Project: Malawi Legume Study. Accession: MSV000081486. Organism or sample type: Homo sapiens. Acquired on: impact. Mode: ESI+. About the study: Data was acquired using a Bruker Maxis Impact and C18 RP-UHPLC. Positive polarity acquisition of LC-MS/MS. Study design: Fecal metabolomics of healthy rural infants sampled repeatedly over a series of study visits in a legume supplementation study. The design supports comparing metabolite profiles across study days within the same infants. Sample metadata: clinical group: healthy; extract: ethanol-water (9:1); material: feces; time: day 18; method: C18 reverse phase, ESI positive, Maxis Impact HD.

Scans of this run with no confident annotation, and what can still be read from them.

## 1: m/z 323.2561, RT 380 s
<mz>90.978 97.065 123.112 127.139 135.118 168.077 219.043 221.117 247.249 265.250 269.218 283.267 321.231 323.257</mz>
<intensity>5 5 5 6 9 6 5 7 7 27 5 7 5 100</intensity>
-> Tentative composition C20H35O3+. This scan alone may not settle the call.

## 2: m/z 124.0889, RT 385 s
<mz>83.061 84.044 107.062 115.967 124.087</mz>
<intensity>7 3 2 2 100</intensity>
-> Tentative composition C6H10N3+.

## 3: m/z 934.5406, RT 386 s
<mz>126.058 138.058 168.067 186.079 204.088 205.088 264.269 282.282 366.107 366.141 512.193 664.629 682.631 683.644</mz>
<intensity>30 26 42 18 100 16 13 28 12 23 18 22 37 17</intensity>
<ion>"" "" "C8H10NO3+" "" "C8H14NO5+" "" "C18H34N+" "" "" "C14H24NO10+" "C27H30NO9+" "" "" ""</ion>
-> Tentative composition C46H80NO18+. This scan alone may not settle the call. (p = 0.75)

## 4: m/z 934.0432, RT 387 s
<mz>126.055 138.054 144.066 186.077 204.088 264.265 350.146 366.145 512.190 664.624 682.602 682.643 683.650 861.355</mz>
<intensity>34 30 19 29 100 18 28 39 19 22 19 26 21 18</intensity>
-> Small ions: 144.066 C6H10NO3+. Formula: undetermined. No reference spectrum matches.

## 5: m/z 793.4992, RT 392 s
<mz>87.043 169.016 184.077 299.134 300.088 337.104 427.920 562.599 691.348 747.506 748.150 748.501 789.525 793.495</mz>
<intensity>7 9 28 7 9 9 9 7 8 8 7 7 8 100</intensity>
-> Small ions: 87.043 C4H7O2+. Formula: undetermined. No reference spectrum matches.

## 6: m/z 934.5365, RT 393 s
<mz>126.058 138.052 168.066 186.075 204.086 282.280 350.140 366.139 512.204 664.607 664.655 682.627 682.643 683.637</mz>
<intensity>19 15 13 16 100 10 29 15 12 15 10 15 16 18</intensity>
<ion>"" "" "C8H10NO3+" "C8H12NO4+" "C8H14NO5+" "C18H36NO+" "C21H20NO4+" "C14H24NO10+" "" "" "" "" "" ""</ion>
-> Tentative composition C46H80NO18+. (p = 0.77)

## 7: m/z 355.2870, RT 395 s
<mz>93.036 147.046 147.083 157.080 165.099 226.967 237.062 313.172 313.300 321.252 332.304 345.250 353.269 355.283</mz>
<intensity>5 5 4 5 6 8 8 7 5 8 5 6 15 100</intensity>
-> Tentative composition C21H39O4+. This scan alone may not settle the call.

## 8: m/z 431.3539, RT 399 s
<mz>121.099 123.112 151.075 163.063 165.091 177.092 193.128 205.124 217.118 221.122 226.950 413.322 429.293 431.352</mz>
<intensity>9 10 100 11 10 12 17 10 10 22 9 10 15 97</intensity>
<ion>"" "" "C9H11O2+" "" "C10H13O2+" "C11H13O2+" "" "" "" "" "" "" "" "C28H47O3+ precursor"</ion>
-> The ion is C28H47O3+. This scan alone may not settle the call. (p = 0.91)

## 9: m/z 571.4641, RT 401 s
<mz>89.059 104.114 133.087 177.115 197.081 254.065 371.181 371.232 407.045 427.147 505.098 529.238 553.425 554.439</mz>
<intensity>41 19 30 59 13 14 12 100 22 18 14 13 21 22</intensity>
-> Mass differences fit NH3 to 554.439. Small ions: 89.059 C4H9O2+. Formula: undetermined. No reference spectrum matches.

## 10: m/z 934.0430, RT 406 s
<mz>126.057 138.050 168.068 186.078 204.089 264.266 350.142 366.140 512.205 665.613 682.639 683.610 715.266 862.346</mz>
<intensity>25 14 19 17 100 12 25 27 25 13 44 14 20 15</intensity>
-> Formula: undetermined. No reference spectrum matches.

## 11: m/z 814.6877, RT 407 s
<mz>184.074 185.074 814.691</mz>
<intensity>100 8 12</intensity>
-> Lipid SM 42:2;O2 (C47H93N2O6P, [M+H]+); chains and positions are not fixed. The selected precursor is its M+1 isotope peak. (p = 0.91)

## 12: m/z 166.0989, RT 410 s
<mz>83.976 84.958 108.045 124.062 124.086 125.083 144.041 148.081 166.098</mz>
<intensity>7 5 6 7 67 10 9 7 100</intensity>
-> Formula candidates: C8H12N3O+, score 0.08. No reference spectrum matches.

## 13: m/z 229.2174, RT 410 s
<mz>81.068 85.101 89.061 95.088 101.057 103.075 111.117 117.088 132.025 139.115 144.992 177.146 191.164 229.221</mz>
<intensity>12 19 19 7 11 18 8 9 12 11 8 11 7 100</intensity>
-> Small ions: 111.117 C8H15+, 89.061 C4H9O2+, 85.101 C6H13+. Formula: undetermined. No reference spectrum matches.

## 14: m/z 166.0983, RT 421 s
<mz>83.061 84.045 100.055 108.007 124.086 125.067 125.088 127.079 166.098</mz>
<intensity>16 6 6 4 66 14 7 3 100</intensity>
<ion>"C4H7N2+ (C4H5NO lost)" "C4H6NO+ (C4H6N2 lost)" "" "" "C6H10N3+ (C2H2O lost)" "" "" "" "C8H12N3O+ precursor"</ion>
-> Likely formula C8H11N3O ([M+H]+, ion C8H12N3O+). (p = 0.78).
Chance of each structure for C8H11N3O [M+H]+: N-(2,4-diaminophenyl)acetamide, CC(=O)Nc1ccc(N)cc1N: 0.06; CC(=O)Nc1ccc(C)c(N)n1 (in silico): 0.05; CC(=O)Nc1nc(N)ccc1C (in silico): 0.04; CC(=O)Nc1cc(C)cc(N)n1 (in silico): 0.04; none of these: 0.81

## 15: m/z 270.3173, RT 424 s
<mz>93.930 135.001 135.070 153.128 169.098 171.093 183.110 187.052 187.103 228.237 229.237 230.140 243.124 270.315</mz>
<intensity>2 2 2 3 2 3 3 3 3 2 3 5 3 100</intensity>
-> The ion is C18H40N+. This scan alone may not settle the call.
